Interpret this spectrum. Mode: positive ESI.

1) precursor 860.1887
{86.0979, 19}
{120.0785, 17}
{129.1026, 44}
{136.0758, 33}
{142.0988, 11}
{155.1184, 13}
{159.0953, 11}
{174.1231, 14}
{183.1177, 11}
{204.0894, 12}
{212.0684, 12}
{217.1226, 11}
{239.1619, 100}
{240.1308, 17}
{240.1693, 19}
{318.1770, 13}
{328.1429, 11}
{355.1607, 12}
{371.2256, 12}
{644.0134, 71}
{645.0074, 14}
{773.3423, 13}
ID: Small ions: 174.1231 C7H16N3O2+, 155.1184 C8H15N2O+, 136.0758 C8H10NO+, 129.1026 C6H13N2O+. No confident formula. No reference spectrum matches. tR 329 s.

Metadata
Instrument: impact
Study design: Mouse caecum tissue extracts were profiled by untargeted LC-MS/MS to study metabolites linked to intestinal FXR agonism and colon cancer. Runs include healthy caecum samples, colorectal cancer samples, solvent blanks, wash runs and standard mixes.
Sample: method: C18 RP-UHPLC, Bruker Maxis Impact, positive ESI; run type: standard; material: standard mix (sulfamethazine, sulfadimethoxine)
Title: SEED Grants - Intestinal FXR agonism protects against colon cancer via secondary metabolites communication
